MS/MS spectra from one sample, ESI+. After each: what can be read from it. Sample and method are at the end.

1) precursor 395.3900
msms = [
    (95.0856,47,"C7H11+"),
    (97.1013,67,"C7H13+"),
    (109.1012,93,"C8H13+"),
    (111.1169,71,"C8H15+"),
    (123.1169,84,"C9H15+"),
    (125.1325,26,"C9H17+"),
    (127.1117,27,"C8H15O+"),
    (137.1324,54,"C10H17+"),
    (149.1324,20,"C11H17+"),
    (151.1481,100,"C11H19+"),
    (165.1636,29,"C12H21+"),
    (179.1794,13,"C13H23+"),
    (191.1794,21,"C14H23+"),
    (193.1947,14,"C14H25+")
]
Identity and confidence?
C26H51O2+; most likely C26H50O2 as [M+H]+. No structure assigned. Confidence 0.81. tR 33.7 min.

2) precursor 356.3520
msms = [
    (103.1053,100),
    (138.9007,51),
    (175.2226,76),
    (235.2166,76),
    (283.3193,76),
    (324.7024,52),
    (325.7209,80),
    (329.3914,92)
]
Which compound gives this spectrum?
Best ion formula, uncertain: C22H46NO2+. Some main peaks are unassigned, so the spectrum may be mixed. tR 33.7 min.

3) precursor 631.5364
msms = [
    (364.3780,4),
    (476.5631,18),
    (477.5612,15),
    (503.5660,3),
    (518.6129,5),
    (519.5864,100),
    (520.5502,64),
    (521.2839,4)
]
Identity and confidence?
Reads as inorganic or metal-containing ion. Confidence 0.80. tR 33.8 min.

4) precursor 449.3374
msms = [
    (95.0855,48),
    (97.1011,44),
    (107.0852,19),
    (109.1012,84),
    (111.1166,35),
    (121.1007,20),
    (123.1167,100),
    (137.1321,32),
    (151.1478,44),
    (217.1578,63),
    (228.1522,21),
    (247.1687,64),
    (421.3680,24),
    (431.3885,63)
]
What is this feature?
Candidate ion formulas, none certain: C26H45N2O4+ (86% of fragment height). Fragments with one fitting formula: 151.1478 C11H19+, 137.1321 C10H17+, 123.1167 C9H15+, 121.1007 C9H13+, 111.1166 C8H15+, 109.1012 C8H13+, 107.0852 C8H11+, 97.1011 C7H13+, 95.0855 C7H11+. tR 33.8 min.

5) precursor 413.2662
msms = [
    (90.0551,7),
    (95.0856,9,"C7H11+"),
    (97.1012,8,"C7H13+"),
    (109.1012,10,"C8H13+"),
    (171.0051,22),
    (189.0155,55,"C8H6NaO4+"),
    (203.1430,7,"C14H19O+"),
    (267.2681,8,"C18H35O+"),
    (298.3108,7),
    (301.1408,100,"C16H22NaO4+"),
    (384.3839,6),
    (394.4048,21),
    (395.4066,17),
    (413.2654,88,"precursor")
]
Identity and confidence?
Tentatively Diisooctyl phthalate, CC(C)CCCCCOC(=O)c1ccccc1C(=O)OCCCCCC(C)C or a related isomer (C24H38O4, [M+Na]+). Confidence 0.56. tR 33.8 min.
Chance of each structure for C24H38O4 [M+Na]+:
Dioctyl Phthalate, CCCCCCCCOC(=O)c1ccccc1C(=O)OCCCCCCCC 0.30
Diisooctyl phthalate, CC(C)CCCCCOC(=O)c1ccccc1C(=O)OCCCCCC(C)C 0.14
none of these 0.56

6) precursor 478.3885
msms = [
    (95.0855,62,"C7H11+"),
    (97.1012,41,"C7H13+"),
    (102.1278,20,"C6H16N+"),
    (109.1012,88,"C8H13+"),
    (111.1164,23,"C8H15+"),
    (121.1012,21,"C9H13+"),
    (123.1168,100,"C9H15+"),
    (135.0799,21,"C9H11O+"),
    (137.1322,27,"C10H17+"),
    (140.1438,34,"C9H18N+"),
    (151.1476,43,"C11H19+"),
    (365.2831,37,"C26H37O+"),
    (422.2888,19),
    (460.4214,52)
]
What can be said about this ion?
Best ion formula, uncertain: C29H52NO4+. Confidence 0.82. tR 33.8 min.

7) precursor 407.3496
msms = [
    (95.0857,11,"C7H11+"),
    (97.0261,10,"C3H6NaO2+"),
    (97.1013,6,"C7H13+"),
    (109.1012,16,"C8H13+"),
    (111.1169,5,"C8H15+"),
    (121.1012,5,"C9H13+"),
    (123.0806,4,"C8H11O+"),
    (123.1169,16,"C9H15+"),
    (135.1168,4,"C10H15+"),
    (137.0960,3,"C9H13O+"),
    (137.1325,7,"C10H17+"),
    (151.1481,6,"C11H19+"),
    (351.2457,11),
    (407.3492,100,"precursor")
]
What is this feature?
Best ion formula, uncertain: C24H48NaO3+. Confidence 0.74. tR 33.9 min.

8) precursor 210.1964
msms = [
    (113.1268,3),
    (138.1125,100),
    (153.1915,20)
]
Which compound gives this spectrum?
Composition C12H24N3+; not identified further. This scan alone may not settle the call. Some main peaks are unassigned, so the spectrum may be mixed. tR 34.0 min.

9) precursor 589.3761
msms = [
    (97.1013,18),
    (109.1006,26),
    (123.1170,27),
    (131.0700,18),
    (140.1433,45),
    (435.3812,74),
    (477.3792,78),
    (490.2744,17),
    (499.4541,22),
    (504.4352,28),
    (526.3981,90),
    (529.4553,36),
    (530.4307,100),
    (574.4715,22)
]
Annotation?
Fragments with one fitting formula: 140.1433 C9H18N+, 123.1170 C9H15+, 109.1006 C8H13+, 97.1013 C7H13+. tR 34.1 min.

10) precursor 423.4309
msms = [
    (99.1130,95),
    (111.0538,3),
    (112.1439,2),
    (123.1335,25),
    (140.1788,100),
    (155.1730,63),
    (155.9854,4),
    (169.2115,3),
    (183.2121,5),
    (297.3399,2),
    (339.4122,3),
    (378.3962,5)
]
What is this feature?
Best ion formula, uncertain: C27H55N2O+. This scan alone may not settle the call. Some main peaks are unassigned, so the spectrum may be mixed. tR 34.2 min.

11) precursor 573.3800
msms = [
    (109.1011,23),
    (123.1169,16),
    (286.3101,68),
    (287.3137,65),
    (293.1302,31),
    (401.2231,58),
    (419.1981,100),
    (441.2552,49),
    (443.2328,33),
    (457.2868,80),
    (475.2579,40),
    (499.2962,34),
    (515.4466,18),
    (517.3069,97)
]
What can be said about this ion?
Fragments with one fitting formula: 123.1169 C9H15+, 109.1011 C8H13+. tR 34.2 min.

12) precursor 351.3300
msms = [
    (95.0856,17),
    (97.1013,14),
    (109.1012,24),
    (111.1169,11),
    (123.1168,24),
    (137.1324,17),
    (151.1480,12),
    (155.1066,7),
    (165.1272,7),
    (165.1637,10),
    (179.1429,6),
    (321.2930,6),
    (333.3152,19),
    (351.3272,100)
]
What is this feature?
Fragments with one fitting formula: 151.1480 C11H19+, 137.1324 C10H17+, 123.1168 C9H15+, 111.1169 C8H15+, 109.1012 C8H13+, 97.1013 C7H13+, 95.0856 C7H11+. tR 34.2 min.

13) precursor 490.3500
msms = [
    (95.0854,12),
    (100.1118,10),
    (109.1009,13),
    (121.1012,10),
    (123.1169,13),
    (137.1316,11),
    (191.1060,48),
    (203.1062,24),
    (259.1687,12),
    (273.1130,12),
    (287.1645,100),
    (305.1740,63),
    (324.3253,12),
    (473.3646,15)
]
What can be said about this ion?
Candidate ion formulas, none certain: C29H48NO5+ (81% of fragment height). Fragments with one fitting formula: 123.1169 C9H15+, 121.1012 C9H13+, 109.1009 C8H13+, 100.1118 C6H14N+, 95.0854 C7H11+. tR 34.3 min.

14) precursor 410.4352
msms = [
    (97.1014,2,"C7H13+"),
    (109.1012,2,"C8H13+"),
    (111.1169,2,"C8H15+"),
    (114.0914,2,"C6H12NO+"),
    (123.1169,3,"C9H15+"),
    (154.1225,2),
    (352.3581,3,"C23H46NO+ (loss of C4H10)"),
    (353.2605,9),
    (354.2642,11),
    (354.3729,7,"C23H48NO+ (loss of C4H8)"),
    (368.3889,2,"C24H50NO+ (loss of C3H6)"),
    (382.4043,2,"C25H52NO+ (loss of C2H4)"),
    (392.4253,36,"C27H54N+ (loss of H2O)"),
    (410.4353,100,"precursor")
]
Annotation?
C27H56NO+; most likely C27H55NO as [M+H]+. No structure assigned. Confidence 0.86. tR 34.4 min.

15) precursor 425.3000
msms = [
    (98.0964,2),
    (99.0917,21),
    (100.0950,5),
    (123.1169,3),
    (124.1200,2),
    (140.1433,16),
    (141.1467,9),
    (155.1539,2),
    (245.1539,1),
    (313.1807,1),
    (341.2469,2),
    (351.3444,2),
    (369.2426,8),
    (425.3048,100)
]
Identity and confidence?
Fragments with one fitting formula: 155.1539 C9H19N2+, 140.1433 C9H18N+, 123.1169 C9H15+, 99.0917 C5H11N2+, 98.0964 C6H12N+. tR 34.5 min.

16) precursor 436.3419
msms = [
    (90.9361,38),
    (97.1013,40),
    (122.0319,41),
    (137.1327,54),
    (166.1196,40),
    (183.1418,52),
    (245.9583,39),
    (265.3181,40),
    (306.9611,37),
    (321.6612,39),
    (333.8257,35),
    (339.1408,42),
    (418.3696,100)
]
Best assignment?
Best ion formula, uncertain: C26H46NO4+. This scan alone may not settle the call. tR 34.5 min.

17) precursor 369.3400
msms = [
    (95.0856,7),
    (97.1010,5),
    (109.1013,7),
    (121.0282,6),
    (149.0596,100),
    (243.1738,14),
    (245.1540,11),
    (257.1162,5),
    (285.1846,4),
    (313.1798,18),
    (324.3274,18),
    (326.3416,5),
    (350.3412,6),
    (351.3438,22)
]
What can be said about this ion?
Fragments with one fitting formula: 109.1013 C8H13+, 95.0856 C7H11+. tR 34.6 min.

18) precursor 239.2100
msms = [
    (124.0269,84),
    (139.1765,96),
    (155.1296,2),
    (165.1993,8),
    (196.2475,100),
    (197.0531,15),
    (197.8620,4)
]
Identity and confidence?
Composition C14H27N2O+; not identified further. This scan alone may not settle the call. Some main peaks are unassigned, so the spectrum may be mixed. tR 34.7 min.

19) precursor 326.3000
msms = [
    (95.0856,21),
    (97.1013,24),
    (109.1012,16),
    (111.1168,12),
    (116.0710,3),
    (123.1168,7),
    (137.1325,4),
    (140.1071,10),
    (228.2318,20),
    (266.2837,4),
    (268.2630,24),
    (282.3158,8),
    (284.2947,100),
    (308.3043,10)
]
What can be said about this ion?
Fragments with one fitting formula: 123.1168 C9H15+, 111.1168 C8H15+, 109.1012 C8H13+, 97.1013 C7H13+, 95.0856 C7H11+. tR 34.8 min.

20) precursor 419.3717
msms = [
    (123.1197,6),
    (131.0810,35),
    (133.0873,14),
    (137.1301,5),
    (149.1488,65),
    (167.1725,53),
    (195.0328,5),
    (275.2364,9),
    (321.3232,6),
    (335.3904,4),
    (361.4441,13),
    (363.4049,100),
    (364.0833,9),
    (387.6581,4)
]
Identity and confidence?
Best ion formula, uncertain: C24H51O5+. This scan alone may not settle the call. Some main peaks are unassigned, so the spectrum may be mixed. tR 34.8 min.

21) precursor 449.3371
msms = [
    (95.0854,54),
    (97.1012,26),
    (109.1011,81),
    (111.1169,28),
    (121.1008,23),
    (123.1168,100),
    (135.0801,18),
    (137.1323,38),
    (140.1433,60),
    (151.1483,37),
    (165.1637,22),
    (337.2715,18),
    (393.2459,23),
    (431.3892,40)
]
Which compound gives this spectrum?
Candidate ion formulas, none certain: C26H45N2O4+ (83% of fragment height). The first would be C26H44N2O4 as [M+H]+. Assuming C26H45N2O4+: main product ions: 165.1637 C12H21+, 151.1483 C11H19+, 140.1433 C9H18N+, 137.1323 C10H17+, 135.0801 C9H11O+, 123.1168 C9H15+, 121.1008 C9H13+, 111.1169 C8H15+, 109.1011 C8H13+, 97.1012 C7H13+, 95.0854 C7H11+. tR 34.9 min.

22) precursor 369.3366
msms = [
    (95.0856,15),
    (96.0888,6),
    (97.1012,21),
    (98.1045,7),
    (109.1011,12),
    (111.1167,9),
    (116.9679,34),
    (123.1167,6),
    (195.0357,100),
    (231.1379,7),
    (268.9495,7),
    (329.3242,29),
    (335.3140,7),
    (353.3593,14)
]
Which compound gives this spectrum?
Fragments with one fitting formula: 123.1167 C9H15+, 111.1167 C8H15+, 109.1011 C8H13+, 97.1012 C7H13+, 95.0856 C7H11+. tR 34.9 min.

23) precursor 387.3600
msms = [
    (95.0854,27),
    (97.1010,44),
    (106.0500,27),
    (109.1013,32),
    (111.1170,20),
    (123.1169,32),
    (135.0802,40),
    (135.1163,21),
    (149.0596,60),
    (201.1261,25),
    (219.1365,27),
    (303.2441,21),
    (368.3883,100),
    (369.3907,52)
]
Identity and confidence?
Fragments with one fitting formula: 135.1163 C10H15+, 123.1169 C9H15+, 111.1170 C8H15+, 109.1013 C8H13+, 106.0500 C3H8NO3+, 97.1010 C7H13+, 95.0854 C7H11+. tR 35.0 min.

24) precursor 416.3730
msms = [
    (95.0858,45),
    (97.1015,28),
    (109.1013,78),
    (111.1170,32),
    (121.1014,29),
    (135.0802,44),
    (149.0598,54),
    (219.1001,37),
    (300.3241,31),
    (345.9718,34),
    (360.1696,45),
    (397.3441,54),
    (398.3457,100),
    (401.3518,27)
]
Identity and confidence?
Best ion formula, uncertain: C24H50NO4+. This scan alone may not settle the call. tR 35.1 min.

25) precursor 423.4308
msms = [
    (98.0965,8,"C6H12N+"),
    (99.0918,100,"C5H11N2+"),
    (112.0757,4,"C6H10NO+"),
    (123.1169,21,"C9H15+"),
    (140.1434,75,"C9H18N+"),
    (155.1541,14,"C9H19N2+"),
    (183.1490,4),
    (271.1692,5),
    (311.1640,5),
    (350.3418,7,"C23H44NO+ (loss of C4H11N)"),
    (367.2268,13),
    (377.3774,7,"C26H49O+ (loss of CH6N2)"),
    (405.3726,9),
    (423.4305,99,"precursor")
]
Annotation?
Tentatively N-(2,2,6,6-tetramethylpiperidin-4-yl)octadecanamide, CCCCCCCCCCCCCCCCCC(=O)NC1CC(C)(C)NC(C)(C)C1 or a related isomer (C27H54N2O, [M+H]+). Confidence 0.65. tR 35.2 min.
Chance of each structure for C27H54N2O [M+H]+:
N-(2,2,6,6-tetramethylpiperidin-4-yl)octadecanamide, CCCCCCCCCCCCCCCCCC(=O)NC1CC(C)(C)NC(C)(C)C1 0.65
none of these 0.35

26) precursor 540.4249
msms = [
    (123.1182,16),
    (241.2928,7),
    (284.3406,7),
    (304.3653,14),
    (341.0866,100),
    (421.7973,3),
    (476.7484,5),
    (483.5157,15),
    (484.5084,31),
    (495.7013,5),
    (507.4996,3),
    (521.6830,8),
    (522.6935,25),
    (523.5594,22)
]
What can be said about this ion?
Composition C31H58NO6+; not identified further. This scan alone may not settle the call. tR 35.2 min.

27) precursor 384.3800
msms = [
    (95.0855,4,"C7H11+"),
    (97.1011,3,"C7H13+"),
    (103.0753,3,"C5H11O2+"),
    (109.1012,3,"C8H13+"),
    (123.1168,2,"C9H15+"),
    (267.2681,2,"C18H35O+"),
    (268.2712,3),
    (323.3303,21,"C22H43O+ (loss of C2H7NO)"),
    (324.3257,3,"C21H42NO+ (loss of C3H8O)"),
    (342.3360,9,"C21H44NO2+ (loss of C3H6)"),
    (354.3727,4,"C23H48NO+ (loss of CH2O)"),
    (356.3517,2,"C22H46NO2+ (loss of C2H4)"),
    (366.3726,4,"C24H48NO+ (loss of H2O)"),
    (384.3836,100,"precursor")
]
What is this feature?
Best ion formula, uncertain: C24H50NO2+. Confidence 0.79. tR 35.2 min.

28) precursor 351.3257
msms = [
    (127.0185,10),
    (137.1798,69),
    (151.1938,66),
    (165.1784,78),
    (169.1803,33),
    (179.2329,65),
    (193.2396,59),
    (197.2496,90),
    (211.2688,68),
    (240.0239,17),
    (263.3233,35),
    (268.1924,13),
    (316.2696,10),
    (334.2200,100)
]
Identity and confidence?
Composition C23H43O2+; not identified further. This scan alone may not settle the call. Some main peaks are unassigned, so the spectrum may be mixed. tR 35.3 min.

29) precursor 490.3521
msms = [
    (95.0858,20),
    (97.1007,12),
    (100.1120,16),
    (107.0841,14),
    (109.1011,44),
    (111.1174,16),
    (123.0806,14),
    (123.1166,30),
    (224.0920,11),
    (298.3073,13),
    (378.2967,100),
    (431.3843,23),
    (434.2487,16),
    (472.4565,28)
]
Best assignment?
Best ion formula, uncertain: C29H48NO5+. This scan alone may not settle the call. tR 35.3 min.

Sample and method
Organism: Homo sapiens
Instrument: LTQ Orbitrap Velos
This injection: method: lipidomics LC-MS/MS positive mode, HSS T3 column, LTQ Orbitrap Velos; treatment: icMERS-CoV infection; material: primary human airway epithelial cells; time: 24 h
Title: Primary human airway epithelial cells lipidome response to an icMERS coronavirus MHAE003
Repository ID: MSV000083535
